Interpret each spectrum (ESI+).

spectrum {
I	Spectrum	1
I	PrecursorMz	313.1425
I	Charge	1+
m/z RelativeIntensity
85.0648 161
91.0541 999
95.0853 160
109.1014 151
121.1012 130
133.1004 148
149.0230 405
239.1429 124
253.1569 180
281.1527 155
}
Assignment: Fragments with one fitting formula: 121.1012 C9H13+, 109.1014 C8H13+, 95.0853 C7H11+, 91.0541 C7H7+, 85.0648 C5H9O+. RT = 631 s

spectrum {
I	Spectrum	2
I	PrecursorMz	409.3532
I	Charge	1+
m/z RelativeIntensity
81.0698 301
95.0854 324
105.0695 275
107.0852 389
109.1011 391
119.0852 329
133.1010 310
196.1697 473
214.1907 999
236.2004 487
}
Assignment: Fragments with one fitting formula: 119.0852 C9H11+, 109.1011 C8H13+, 107.0852 C8H11+, 105.0695 C8H9+, 95.0854 C7H11+, 81.0698 C6H9+. RT = 631 s

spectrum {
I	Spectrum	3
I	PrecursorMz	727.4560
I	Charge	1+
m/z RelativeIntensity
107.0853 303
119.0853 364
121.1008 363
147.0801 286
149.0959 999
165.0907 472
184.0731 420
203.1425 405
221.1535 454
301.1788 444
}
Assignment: Fragments with one fitting formula: 149.0959 C10H13O+, 121.1008 C9H13+, 119.0853 C9H11+, 107.0853 C8H11+. RT = 643 s

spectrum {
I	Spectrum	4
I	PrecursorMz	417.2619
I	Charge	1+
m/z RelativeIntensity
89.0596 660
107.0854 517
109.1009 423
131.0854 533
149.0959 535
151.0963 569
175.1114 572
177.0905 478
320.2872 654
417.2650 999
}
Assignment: Fragments with one fitting formula: 151.0963 C6H15O4+, 149.0959 C10H13O+, 131.0854 C10H11+, 109.1009 C8H13+, 107.0854 C8H11+, 89.0596 C4H9O2+. RT = 648 s

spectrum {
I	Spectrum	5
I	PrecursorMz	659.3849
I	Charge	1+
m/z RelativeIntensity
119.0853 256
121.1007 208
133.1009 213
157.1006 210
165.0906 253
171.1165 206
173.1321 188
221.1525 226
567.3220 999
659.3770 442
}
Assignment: Fragments with one fitting formula: 173.1321 C13H17+, 171.1165 C13H15+, 157.1006 C12H13+, 121.1007 C9H13+, 119.0853 C9H11+. RT = 646 s

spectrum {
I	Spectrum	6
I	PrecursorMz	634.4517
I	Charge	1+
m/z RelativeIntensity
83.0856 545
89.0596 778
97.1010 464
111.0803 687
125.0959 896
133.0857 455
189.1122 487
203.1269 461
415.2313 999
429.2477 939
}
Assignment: Fragments with one fitting formula: 125.0959 C8H13O+, 111.0803 C7H11O+, 97.1010 C7H13+, 89.0596 C4H9O2+, 83.0856 C6H11+. RT = 639 s

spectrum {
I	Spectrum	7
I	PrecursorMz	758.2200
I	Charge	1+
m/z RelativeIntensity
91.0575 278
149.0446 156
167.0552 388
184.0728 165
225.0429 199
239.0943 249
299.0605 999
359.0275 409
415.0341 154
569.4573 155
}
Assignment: Fragments with one fitting formula: 149.0446 C5H9O5+. RT = 645 s

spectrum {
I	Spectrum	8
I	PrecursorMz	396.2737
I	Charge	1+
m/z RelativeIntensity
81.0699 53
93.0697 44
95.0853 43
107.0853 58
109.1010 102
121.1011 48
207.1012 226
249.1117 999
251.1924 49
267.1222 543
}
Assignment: Fragments with one fitting formula: 109.1010 C8H13+, 107.0853 C8H11+, 81.0699 C6H9+. RT = 642 s

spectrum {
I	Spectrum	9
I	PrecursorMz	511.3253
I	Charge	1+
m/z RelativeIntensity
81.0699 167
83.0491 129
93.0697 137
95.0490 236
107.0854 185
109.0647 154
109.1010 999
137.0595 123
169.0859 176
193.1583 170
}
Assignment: Fragments with one fitting formula: 169.0859 C9H13O3+, 109.1010 C8H13+, 109.0647 C7H9O+, 107.0854 C8H11+, 95.0490 C6H7O+, 93.0697 C7H9+, 83.0491 C5H7O+, 81.0699 C6H9+. RT = 641 s

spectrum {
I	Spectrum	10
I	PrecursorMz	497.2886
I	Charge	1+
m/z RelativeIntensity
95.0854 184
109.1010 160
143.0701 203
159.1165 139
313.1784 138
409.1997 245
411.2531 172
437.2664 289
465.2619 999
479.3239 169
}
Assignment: Fragments with one fitting formula: 159.1165 C12H15+, 143.0701 C7H11O3+, 109.1010 C8H13+, 95.0854 C7H11+. RT = 649 s

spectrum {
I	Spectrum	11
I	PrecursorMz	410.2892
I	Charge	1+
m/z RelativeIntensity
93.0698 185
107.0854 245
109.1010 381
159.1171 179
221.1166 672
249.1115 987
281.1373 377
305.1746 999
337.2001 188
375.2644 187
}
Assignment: Fragments with one fitting formula: 159.1171 C12H15+, 109.1010 C8H13+, 107.0854 C8H11+, 93.0698 C7H9+. RT = 650 s

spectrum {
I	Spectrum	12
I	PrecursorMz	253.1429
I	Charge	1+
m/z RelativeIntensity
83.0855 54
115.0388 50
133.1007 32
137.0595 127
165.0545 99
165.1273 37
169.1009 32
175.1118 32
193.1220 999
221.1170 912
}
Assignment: Fragments with one fitting formula: 115.0388 C5H7O3+, 83.0855 C6H11+. RT = 632 s

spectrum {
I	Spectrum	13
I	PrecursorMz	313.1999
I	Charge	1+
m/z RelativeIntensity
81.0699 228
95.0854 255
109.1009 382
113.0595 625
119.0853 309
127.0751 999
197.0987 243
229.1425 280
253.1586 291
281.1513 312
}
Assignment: Fragments with one fitting formula: 127.0751 C7H11O2+, 119.0853 C9H11+, 113.0595 C6H9O2+, 109.1009 C8H13+, 95.0854 C7H11+, 81.0699 C6H9+. RT = 622 s

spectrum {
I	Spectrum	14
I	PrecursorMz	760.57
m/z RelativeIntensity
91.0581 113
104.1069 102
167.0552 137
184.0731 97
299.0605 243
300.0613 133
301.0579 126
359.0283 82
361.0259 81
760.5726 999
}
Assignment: Fragments with one fitting formula: 104.1069 C5H14NO+. RT = 647 s

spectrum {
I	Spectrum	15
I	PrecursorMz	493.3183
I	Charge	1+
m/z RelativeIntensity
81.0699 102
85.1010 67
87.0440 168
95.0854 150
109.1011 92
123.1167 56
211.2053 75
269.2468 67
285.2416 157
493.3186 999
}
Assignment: Fragments with one fitting formula: 123.1167 C9H15+, 109.1011 C8H13+, 95.0854 C7H11+, 87.0440 C4H7O2+, 85.1010 C6H13+, 81.0699 C6H9+. RT = 623 s

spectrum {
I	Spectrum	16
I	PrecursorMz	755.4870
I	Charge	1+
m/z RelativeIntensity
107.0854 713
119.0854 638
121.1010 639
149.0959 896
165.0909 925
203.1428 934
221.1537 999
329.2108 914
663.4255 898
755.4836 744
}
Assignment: Fragments with one fitting formula: 165.0909 C10H13O2+, 149.0959 C10H13O+, 121.1010 C9H13+, 119.0854 C9H11+, 107.0854 C8H11+. RT = 650 s

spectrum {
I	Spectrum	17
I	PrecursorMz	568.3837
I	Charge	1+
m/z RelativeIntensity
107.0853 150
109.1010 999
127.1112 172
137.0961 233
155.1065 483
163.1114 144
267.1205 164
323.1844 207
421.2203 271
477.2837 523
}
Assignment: Fragments with one fitting formula: 163.1114 C11H15O+, 155.1065 C9H15O2+, 137.0961 C9H13O+, 127.1112 C8H15O+, 109.1010 C8H13+, 107.0853 C8H11+. RT = 628 s

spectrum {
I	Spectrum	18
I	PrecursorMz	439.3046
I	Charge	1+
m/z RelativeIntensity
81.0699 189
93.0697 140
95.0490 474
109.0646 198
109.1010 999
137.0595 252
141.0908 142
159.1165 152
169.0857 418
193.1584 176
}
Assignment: Fragments with one fitting formula: 159.1165 C12H15+, 141.0908 C8H13O2+, 109.1010 C8H13+, 109.0646 C7H9O+, 95.0490 C6H7O+, 93.0697 C7H9+, 81.0699 C6H9+. RT = 649 s

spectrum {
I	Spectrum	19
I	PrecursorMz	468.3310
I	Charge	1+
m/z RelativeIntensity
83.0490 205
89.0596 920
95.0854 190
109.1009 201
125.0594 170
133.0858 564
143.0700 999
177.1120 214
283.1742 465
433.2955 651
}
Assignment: Fragments with one fitting formula: 143.0700 C7H11O3+, 125.0594 C7H9O2+, 109.1009 C8H13+, 95.0854 C7H11+, 89.0596 C4H9O2+, 83.0490 C5H7O+. RT = 647 s

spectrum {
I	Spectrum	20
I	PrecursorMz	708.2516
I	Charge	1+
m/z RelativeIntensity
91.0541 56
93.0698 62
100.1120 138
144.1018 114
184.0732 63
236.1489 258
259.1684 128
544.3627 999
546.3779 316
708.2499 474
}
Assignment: Fragments with one fitting formula: 144.1018 C7H14NO2+, 100.1120 C6H14N+, 93.0698 C7H9+, 91.0541 C7H7+. RT = 626 s

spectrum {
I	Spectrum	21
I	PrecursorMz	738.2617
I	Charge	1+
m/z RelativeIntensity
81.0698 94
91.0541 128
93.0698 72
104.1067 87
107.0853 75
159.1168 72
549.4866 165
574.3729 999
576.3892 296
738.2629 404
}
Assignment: Fragments with one fitting formula: 159.1168 C12H15+, 107.0853 C8H11+, 104.1067 C5H14NO+, 93.0698 C7H9+, 91.0541 C7H7+, 81.0698 C6H9+. RT = 648 s

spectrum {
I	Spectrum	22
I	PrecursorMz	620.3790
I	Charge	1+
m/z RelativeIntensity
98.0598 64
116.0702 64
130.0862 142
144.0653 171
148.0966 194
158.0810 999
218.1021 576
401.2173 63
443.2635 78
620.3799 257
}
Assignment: Fragments with one fitting formula: 158.0810 C7H12NO3+, 148.0966 C6H14NO3+, 144.0653 C6H10NO3+, 130.0862 C6H12NO2+, 116.0702 C5H10NO2+, 98.0598 C5H8NO+. RT = 634 s

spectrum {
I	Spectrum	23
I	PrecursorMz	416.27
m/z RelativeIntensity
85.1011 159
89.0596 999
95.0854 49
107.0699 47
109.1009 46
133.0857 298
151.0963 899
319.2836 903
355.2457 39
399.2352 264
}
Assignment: Fragments with one fitting formula: 151.0963 C6H15O4+, 89.0596 C4H9O2+, 85.1011 C6H13+. RT = 651 s

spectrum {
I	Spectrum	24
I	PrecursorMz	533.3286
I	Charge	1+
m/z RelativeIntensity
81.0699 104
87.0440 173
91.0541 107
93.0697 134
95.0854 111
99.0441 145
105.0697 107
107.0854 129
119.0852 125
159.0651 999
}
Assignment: Fragments with one fitting formula: 159.0651 C7H11O4+, 119.0852 C9H11+, 107.0854 C8H11+, 105.0697 C8H9+, 99.0441 C5H7O2+, 95.0854 C7H11+, 93.0697 C7H9+, 87.0440 C4H7O2+. RT = 633 s

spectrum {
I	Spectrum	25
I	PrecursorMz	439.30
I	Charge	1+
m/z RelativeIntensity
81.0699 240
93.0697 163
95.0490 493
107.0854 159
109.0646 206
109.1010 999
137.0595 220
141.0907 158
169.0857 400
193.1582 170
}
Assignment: Fragments with one fitting formula: 141.0907 C8H13O2+, 109.1010 C8H13+, 109.0646 C7H9O+, 107.0854 C8H11+, 95.0490 C6H7O+, 93.0697 C7H9+, 81.0699 C6H9+. RT = 640 s

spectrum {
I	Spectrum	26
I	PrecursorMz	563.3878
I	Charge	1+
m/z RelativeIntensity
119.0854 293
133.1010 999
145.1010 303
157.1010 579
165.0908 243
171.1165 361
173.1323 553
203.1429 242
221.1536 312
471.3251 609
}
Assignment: Fragments with one fitting formula: 173.1323 C13H17+, 171.1165 C13H15+, 157.1010 C12H13+, 119.0854 C9H11+. RT = 643 s

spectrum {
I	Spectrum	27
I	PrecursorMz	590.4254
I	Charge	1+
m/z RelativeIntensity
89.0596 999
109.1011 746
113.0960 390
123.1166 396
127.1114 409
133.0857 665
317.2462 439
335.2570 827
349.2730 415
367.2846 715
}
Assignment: Fragments with one fitting formula: 127.1114 C8H15O+, 123.1166 C9H15+, 113.0960 C7H13O+, 109.1011 C8H13+, 89.0596 C4H9O2+. RT = 640 s

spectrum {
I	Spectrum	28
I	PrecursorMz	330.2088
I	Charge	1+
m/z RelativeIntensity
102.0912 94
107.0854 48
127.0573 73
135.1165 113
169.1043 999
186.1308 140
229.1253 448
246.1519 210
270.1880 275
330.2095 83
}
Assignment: Fragments with one fitting formula: 135.1165 C10H15+, 102.0912 C5H12NO+. RT = 630 s

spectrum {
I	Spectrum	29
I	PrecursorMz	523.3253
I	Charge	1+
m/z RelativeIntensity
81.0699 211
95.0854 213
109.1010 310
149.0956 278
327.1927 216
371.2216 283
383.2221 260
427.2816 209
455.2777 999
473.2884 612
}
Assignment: Fragments with one fitting formula: 149.0956 C10H13O+, 109.1010 C8H13+, 95.0854 C7H11+, 81.0699 C6H9+. RT = 651 s

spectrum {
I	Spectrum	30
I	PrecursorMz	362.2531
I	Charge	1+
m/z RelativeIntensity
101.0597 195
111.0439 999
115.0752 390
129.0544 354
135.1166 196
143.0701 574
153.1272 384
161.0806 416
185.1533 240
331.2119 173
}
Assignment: Fragments with one fitting formula: 161.0806 C7H13O4+, 153.1272 C10H17O+, 143.0701 C7H11O3+, 135.1166 C10H15+, 129.0544 C6H9O3+, 115.0752 C6H11O2+, 111.0439 C6H7O2+, 101.0597 C5H9O2+. RT = 625 s
